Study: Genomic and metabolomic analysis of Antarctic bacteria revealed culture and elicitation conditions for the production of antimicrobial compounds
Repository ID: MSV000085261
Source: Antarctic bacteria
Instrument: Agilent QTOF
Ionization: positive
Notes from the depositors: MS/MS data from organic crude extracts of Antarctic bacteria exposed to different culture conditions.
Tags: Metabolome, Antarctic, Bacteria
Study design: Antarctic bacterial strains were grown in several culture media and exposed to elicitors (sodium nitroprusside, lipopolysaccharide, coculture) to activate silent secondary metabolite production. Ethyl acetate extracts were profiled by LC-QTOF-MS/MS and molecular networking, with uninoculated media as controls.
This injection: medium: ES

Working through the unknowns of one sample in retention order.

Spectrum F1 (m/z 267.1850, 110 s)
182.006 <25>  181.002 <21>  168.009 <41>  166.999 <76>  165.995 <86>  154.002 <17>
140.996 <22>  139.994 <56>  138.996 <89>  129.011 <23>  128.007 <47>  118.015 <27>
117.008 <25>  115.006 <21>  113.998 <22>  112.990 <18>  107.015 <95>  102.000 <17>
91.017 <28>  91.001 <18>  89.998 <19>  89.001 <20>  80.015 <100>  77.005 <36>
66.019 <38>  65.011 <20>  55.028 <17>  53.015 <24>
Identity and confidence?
Ion formula probably C18H23N2+. This scan alone may not settle the call. Some main peaks are unassigned, so the spectrum may be mixed.

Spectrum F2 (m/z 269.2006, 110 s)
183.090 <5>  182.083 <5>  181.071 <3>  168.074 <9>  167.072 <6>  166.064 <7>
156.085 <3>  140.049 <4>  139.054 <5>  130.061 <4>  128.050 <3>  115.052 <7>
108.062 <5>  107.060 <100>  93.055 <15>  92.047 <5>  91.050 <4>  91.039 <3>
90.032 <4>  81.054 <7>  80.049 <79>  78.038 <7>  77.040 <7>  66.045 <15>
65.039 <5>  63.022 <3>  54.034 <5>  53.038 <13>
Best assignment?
[M+H]+ of C18H24N2, probably 6PPD, CC(C)CC(C)Nc1ccc(Nc2ccccc2)cc1.
Fragment ions: m/z 53.038 C4H5+; m/z 54.034 C3H4N+; m/z 65.039 C5H5+; m/z 77.040 C6H5+ phenyl; m/z 80.049 C5H6N+; m/z 107.060 C6H7N2+; m/z 139.054 C11H7+; m/z 183.090 C12H11N2+ (C6H14 lost)
Possible structures for C18H24N2 [M+H]+ (probability): 6PPD, CC(C)CC(C)Nc1ccc(Nc2ccccc2)cc1, p=89%; 4-N-hexan-2-yl-1-N-phenylbenzene-1,4-diamine, CCCCC(C)Nc1ccc(Nc2ccccc2)cc1, p=4%; none of these, p=7%

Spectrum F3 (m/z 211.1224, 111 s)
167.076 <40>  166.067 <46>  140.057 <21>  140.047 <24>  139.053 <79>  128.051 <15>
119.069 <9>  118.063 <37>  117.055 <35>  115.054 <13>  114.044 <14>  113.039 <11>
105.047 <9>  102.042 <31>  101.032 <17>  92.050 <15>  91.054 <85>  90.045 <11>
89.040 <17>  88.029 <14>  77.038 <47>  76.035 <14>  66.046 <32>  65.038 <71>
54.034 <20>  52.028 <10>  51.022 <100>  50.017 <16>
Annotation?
C14H15N2+; most likely C14H14N2 as [M+H]+. No structure assigned.
Fragment ions: m/z 51.022 C4H3+; m/z 54.034 C3H4N+; m/z 65.038 C5H5+; m/z 77.038 C6H5+; m/z 91.054 C7H7+; m/z 92.050 C6H6N+; m/z 113.039 C9H5+ (C5H10N2 lost); m/z 115.054 C9H7+ (C5H8N2 lost); m/z 139.053 C11H7+ (C3H8N2 lost)
Possible structures for C14H14N2 [M+H]+ (probability): N,N-diphenylaziridin-1-amine, c1ccc(N(c2ccccc2)N2CC2)cc1, p=7%; 2-ethenyl-1,1-diphenylhydrazine, C=CNN(c1ccccc1)c1ccccc1, p=5%; none of these, p=88%

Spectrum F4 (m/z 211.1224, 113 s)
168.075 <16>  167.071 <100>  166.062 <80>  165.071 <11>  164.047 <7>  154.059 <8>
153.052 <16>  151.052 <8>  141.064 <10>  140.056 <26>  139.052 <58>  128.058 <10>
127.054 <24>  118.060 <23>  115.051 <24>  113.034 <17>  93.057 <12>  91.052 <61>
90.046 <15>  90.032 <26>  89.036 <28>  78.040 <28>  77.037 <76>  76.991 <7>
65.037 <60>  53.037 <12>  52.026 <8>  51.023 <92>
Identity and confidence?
The ion is C14H15N2+. This scan alone may not settle the call. Some main peaks are unassigned, so the spectrum may be mixed.

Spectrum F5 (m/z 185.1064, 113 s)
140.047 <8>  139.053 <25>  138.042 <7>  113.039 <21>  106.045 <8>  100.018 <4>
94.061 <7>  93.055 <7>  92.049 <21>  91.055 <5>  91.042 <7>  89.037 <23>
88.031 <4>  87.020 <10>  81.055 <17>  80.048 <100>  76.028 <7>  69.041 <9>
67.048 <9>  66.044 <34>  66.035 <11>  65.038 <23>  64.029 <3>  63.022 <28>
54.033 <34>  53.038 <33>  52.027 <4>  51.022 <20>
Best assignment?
C12H13N2+; most likely C12H12N2 as [M+H]+. No structure assigned.
Fragment ions: m/z 51.022 C4H3+; m/z 53.038 C4H5+; m/z 54.033 C3H4N+; m/z 63.022 C5H3+; m/z 65.038 C5H5+; m/z 66.035 C4H4N+; m/z 91.055 C7H7+ (C5H6N2 lost); m/z 92.049 C6H6N+ (C6H7N lost); m/z 113.039 C9H5+ (C3H8N2 lost); m/z 139.053 C11H7+ (CH6N2 lost)

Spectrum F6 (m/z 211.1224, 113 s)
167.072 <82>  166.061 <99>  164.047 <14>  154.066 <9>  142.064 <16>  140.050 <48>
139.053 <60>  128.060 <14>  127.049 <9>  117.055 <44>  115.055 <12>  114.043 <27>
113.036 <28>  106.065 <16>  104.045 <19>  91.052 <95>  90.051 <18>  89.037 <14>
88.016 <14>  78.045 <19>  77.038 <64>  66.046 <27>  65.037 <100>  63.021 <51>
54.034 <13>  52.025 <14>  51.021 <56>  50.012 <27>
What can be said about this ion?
The ion is C14H15N2+. This scan alone may not settle the call. Some main peaks are unassigned, so the spectrum may be mixed.

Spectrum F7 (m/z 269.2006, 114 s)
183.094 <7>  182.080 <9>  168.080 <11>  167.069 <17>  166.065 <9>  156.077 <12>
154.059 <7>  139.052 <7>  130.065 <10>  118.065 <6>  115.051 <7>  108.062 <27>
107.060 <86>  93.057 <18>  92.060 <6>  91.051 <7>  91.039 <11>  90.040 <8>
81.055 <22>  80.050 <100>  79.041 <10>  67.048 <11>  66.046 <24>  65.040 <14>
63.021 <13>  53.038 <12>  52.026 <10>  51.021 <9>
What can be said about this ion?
[M+H]+ of C18H24N2, probably 6PPD, CC(C)CC(C)Nc1ccc(Nc2ccccc2)cc1.
Fragment ions: m/z 51.021 C4H3+; m/z 53.038 C4H5+; m/z 65.040 C5H5+; m/z 80.050 C5H6N+; m/z 107.060 C6H7N2+; m/z 118.065 C8H8N+; m/z 130.065 C9H8N+; m/z 168.080 C12H10N+
Possible structures for C18H24N2 [M+H]+ (probability): 6PPD, CC(C)CC(C)Nc1ccc(Nc2ccccc2)cc1, p=87%; 4-N-hexan-2-yl-1-N-phenylbenzene-1,4-diamine, CCCCC(C)Nc1ccc(Nc2ccccc2)cc1, p=4%; none of these, p=9%

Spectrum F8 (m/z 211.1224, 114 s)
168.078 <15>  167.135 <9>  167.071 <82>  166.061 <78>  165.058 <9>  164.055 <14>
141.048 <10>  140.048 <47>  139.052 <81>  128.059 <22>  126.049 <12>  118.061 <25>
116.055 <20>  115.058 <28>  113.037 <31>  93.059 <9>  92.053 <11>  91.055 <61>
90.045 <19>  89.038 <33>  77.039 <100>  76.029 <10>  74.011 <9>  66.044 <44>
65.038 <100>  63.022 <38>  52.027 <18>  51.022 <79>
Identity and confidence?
C14H15N2+; most likely C14H14N2 as [M+H]+. No structure assigned.
Fragment ions: m/z 51.022 C4H3+; m/z 63.022 C5H3+; m/z 65.038 C5H5+; m/z 77.039 C6H5+; m/z 89.038 C7H5+; m/z 91.055 C7H7+; m/z 113.037 C9H5+ (C5H10N2 lost); m/z 140.048 C10H6N+ (C4H9N lost)
Possible structures for C14H14N2 [M+H]+ (probability): N,N-diphenylaziridin-1-amine, c1ccc(N(c2ccccc2)N2CC2)cc1, p=7%; 2-ethenyl-1,1-diphenylhydrazine, C=CNN(c1ccccc1)c1ccccc1, p=5%; none of these, p=88%
